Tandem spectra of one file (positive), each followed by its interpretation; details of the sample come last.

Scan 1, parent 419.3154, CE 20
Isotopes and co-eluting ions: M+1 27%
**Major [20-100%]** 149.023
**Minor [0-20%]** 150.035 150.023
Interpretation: Ion C26H43O4+, likely [M+H]+ of C26H42O4; structure open. Likely class: Benzene and substituted derivatives. (p = 0.98). Eluted at 3.5 min.
Assigned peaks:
  m/z 149.023 C8H5O3+
Possible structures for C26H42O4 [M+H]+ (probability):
  Diisononyl phthalate, CC(C)CCCCCCOC(=O)c1ccccc1C(=O)OCCCCCCC(C)C, p=30%
  Octyl decyl phthalate, CCCCCCCCCCOC(=O)c1ccccc1C(=O)OCCCCCCCC, p=3%
  Dinonyl phthalate, CCCCCCCCCOC(=O)c1ccccc1C(=O)OCCCCCCCCC, p=3%
  something else, p=64%

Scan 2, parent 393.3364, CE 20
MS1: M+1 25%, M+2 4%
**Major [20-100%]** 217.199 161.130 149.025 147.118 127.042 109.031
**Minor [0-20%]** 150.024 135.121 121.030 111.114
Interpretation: Unassigned. Eluted at 3.5 min.

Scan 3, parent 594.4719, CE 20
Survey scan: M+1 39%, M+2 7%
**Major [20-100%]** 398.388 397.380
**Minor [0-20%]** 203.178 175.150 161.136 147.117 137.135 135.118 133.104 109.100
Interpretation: Ion formula C35H64NO6+; adduct and structure open. This scan alone may not settle the call. Eluted at 3.5 min.

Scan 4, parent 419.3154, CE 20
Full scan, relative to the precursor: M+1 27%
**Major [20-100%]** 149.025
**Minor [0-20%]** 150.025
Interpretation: Ion formula C26H43O4+; adduct and structure open. This scan alone may not settle the call. Eluted at 3.5 min.

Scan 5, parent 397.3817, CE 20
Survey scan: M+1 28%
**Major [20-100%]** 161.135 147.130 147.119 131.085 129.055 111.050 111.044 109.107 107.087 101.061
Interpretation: Ion formula C29H49+; adduct and structure open. Possibly formed in the source. Much of the strong signal is not assigned to this ion. Eluted at 3.5 min.

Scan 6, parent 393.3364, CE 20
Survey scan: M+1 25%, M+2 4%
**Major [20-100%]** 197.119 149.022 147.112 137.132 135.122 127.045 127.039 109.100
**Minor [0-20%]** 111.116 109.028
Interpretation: Low-mass fragments fit 147.112 C6H15N2O2+, 137.132 C10H17+, 109.100 C8H13+. Eluted at 3.5 min.

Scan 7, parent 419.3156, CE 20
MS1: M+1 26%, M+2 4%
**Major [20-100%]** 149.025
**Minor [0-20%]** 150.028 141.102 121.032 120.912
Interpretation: Ion formula C26H43O4+; adduct and structure open. This scan alone may not settle the call. Eluted at 3.5 min.

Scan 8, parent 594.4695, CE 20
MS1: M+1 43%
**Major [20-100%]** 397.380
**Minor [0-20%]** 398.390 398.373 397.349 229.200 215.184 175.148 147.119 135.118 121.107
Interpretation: Ion formula C35H64NO6+; adduct and structure open. This scan alone may not settle the call. Eluted at 3.5 min.

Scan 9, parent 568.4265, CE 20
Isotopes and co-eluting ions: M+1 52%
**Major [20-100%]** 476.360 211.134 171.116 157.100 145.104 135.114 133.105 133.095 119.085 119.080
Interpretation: Low-mass fragments fit 157.100 C12H13+, 119.085 C9H11+. Eluted at 3.5 min.

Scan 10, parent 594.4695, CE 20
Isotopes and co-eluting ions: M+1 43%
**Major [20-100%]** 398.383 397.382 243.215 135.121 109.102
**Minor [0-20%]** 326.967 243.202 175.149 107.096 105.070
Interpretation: Tentatively Daucosterol, CCC(CCC(C)C1CCC2C3CC=C4CC(OC5OC(CO)C(O)C(O)C5O)CCC4(C)C3CCC12C)C(C)C or a related isomer (C35H60O6, [M+NH4]+). Eluted at 3.5 min.

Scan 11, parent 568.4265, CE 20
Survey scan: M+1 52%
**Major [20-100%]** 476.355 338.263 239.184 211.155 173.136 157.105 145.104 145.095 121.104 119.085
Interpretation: Low-mass fragments fit 119.085 C9H11+. Eluted at 3.5 min.

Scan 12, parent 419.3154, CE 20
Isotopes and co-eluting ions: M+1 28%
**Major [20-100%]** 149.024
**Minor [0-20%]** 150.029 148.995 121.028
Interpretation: Ion C26H43O4+, likely [M+H]+ of C26H42O4; structure open. Likely class: Benzene and substituted derivatives. This scan alone may not settle the call. (p = 0.91). Eluted at 3.5 min.
Assigned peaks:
  m/z 149.024 C8H5O3+
  m/z 121.028 C7H5O2+
Possible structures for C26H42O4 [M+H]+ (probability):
  Diisononyl phthalate, CC(C)CCCCCCOC(=O)c1ccccc1C(=O)OCCCCCCC(C)C, p=30%
  Octyl decyl phthalate, CCCCCCCCCCOC(=O)c1ccccc1C(=O)OCCCCCCCC, p=3%
  Dinonyl phthalate, CCCCCCCCCOC(=O)c1ccccc1C(=O)OCCCCCCCCC, p=3%
  something else, p=64%

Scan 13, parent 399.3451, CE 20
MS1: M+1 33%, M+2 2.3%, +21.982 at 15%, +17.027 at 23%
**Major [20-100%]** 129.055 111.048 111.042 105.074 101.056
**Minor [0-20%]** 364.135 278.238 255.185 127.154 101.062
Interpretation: Ion formula C24H47O4+; adduct and structure open. This scan alone may not settle the call. Much of the strong signal is not assigned to this ion. Eluted at 3.6 min.

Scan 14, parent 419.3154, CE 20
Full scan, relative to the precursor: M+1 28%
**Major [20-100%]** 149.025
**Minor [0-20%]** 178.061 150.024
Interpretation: Ion formula probably C26H43O4+. This scan alone may not settle the call. Eluted at 3.6 min.

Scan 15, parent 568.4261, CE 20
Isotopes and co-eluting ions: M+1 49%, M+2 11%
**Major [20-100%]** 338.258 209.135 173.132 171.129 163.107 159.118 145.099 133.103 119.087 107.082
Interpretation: Low-mass fragments fit 163.107 C6H15N2O3+, 159.118 C12H15+. Eluted at 3.6 min.

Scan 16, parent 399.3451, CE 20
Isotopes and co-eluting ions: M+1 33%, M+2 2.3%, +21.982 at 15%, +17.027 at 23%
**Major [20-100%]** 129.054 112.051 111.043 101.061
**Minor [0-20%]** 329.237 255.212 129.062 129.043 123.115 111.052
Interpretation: Ion C24H47O4+, likely [M+H]+ of C24H46O4; structure open. Likely class: Fatty Acyls. This scan alone may not settle the call. (p = 0.90). Eluted at 3.6 min.
Assigned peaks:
  m/z 129.054 C6H9O3+
  m/z 111.043 C6H7O2+
Possible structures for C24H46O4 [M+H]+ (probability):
  bis(7-methyloctyl) hexanedioate, CC(C)CCCCCCOC(=O)CCCCC(=O)OCCCCCCC(C)C, p=10%
  6-octadecoxy-6-oxohexanoic acid, CCCCCCCCCCCCCCCCCCOC(=O)CCCCC(=O)O, p=4%
  something else, p=86%

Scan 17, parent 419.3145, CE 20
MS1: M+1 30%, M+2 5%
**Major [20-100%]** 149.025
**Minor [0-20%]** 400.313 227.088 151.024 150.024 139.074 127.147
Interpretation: Ion formula probably C26H43O4+. This scan alone may not settle the call. Much of the strong signal is not assigned to this ion. Eluted at 3.6 min.

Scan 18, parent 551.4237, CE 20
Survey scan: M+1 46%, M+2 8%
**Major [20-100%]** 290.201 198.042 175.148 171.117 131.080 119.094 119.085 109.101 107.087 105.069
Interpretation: Ion formula probably C40H55O+. Eluted at 3.6 min.

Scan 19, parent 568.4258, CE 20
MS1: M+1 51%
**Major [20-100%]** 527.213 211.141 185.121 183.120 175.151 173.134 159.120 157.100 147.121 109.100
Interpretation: Low-mass fragments fit 173.134 C13H17+. Eluted at 3.6 min.

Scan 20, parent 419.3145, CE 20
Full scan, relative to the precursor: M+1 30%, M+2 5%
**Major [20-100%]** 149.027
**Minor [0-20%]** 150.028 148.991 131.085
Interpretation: Ion formula probably C26H43O4+. Much of the strong signal is not assigned to this ion. Eluted at 3.6 min.

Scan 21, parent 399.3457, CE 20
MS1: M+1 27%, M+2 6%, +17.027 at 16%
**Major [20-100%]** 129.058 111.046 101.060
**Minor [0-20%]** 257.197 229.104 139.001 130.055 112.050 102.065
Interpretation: Ion formula C24H47O4+; adduct and structure open. This scan alone may not settle the call. Much of the strong signal is not assigned to this ion. Eluted at 3.6 min.

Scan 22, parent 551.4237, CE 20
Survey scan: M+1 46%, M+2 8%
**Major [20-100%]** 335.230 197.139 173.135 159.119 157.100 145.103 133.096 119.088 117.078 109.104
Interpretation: Ion formula probably C40H55O+. This scan alone may not settle the call. Much of the strong signal is not assigned to this ion. Eluted at 3.6 min.

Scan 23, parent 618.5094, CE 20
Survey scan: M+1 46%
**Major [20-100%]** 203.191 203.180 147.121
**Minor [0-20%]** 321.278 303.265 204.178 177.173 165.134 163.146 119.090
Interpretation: Ion formula probably C38H68NO5+. Eluted at 3.6 min.

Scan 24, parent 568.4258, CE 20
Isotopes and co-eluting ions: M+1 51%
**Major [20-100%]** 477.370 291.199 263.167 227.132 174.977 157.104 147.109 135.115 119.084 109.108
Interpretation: Unknown. Eluted at 3.6 min.

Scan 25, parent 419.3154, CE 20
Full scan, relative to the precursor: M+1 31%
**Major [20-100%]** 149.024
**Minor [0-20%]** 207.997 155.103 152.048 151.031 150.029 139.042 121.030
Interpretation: Ion C26H43O4+, likely [M+H]+ of C26H42O4; structure open. Likely class: Benzene and substituted derivatives. This scan alone may not settle the call. (p = 0.91). Eluted at 3.6 min.
Assigned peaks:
  m/z 149.024 C8H5O3+
Possible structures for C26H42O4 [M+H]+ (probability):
  Diisononyl phthalate, CC(C)CCCCCCOC(=O)c1ccccc1C(=O)OCCCCCCC(C)C, p=30%
  Octyl decyl phthalate, CCCCCCCCCCOC(=O)c1ccccc1C(=O)OCCCCCCCC, p=3%
  Dinonyl phthalate, CCCCCCCCCOC(=O)c1ccccc1C(=O)OCCCCCCCCC, p=3%
  something else, p=64%

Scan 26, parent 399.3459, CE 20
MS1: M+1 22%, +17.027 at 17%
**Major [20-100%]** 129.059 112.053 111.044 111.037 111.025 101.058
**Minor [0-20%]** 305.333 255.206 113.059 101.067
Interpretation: Ion C24H47O4+, likely [M+H]+ of C24H46O4; structure open. Eluted at 3.6 min.

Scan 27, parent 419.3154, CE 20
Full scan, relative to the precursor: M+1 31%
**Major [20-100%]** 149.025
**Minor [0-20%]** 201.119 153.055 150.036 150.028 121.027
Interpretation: Ion formula C26H43O4+; adduct and structure open. This scan alone may not settle the call. Eluted at 3.6 min.

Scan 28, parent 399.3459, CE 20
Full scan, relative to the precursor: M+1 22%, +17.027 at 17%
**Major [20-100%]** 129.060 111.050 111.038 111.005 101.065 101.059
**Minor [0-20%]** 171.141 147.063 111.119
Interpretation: Ion C24H47O4+, likely [M+H]+ of C24H46O4; structure open. Much of the strong signal is not assigned to this ion. Eluted at 3.6 min.

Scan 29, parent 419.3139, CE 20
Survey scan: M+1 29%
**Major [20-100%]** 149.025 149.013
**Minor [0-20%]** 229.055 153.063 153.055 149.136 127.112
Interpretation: Ion formula C26H43O4+; adduct and structure open. This scan alone may not settle the call. Eluted at 3.7 min.

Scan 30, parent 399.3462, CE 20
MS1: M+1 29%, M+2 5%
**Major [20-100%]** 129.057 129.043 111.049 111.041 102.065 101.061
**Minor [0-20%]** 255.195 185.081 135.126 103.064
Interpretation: Ion formula C24H47O4+; adduct and structure open. This scan alone may not settle the call. Much of the strong signal is not assigned to this ion. Eluted at 3.7 min.

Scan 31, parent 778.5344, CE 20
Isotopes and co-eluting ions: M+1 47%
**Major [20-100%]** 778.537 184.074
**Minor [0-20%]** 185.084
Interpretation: Ion C44H77NO8P+, likely [M+H]+ of C44H76NO8P; structure open. Likely class: Glycerophospholipids. (p = 0.81). Eluted at 3.7 min.
Assigned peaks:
  m/z 778.537 C44H77NO8P+ (precursor)
  m/z 184.074 C5H15NO4P+

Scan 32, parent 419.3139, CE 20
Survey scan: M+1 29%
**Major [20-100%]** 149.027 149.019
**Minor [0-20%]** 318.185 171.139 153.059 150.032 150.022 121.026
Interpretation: Ion formula C26H43O4+; adduct and structure open. Much of the strong signal is not assigned to this ion. Eluted at 3.7 min.

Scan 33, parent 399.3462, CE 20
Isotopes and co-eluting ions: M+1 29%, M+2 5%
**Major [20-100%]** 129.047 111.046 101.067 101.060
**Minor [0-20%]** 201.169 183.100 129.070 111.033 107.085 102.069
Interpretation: Ion formula C24H47O4+; adduct and structure open. This scan alone may not settle the call. Much of the strong signal is not assigned to this ion. Eluted at 3.7 min.

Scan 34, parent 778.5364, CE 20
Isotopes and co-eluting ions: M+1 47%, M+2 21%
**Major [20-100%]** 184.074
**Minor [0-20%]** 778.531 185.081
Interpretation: Ion C44H77NO8P+, likely [M+H]+ of C44H76NO8P; structure open. Likely class: Glycerophospholipids. (p = 0.86). Eluted at 3.7 min.
Assigned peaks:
  m/z 778.531 C44H77NO8P+ (precursor)
  m/z 184.074 C5H15NO4P+

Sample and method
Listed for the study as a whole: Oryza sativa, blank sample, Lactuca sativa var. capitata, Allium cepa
Instrument: Waters Xevo G2 Q-Tof
Sample: tissue: pericarp; organism: Persea americana
Title: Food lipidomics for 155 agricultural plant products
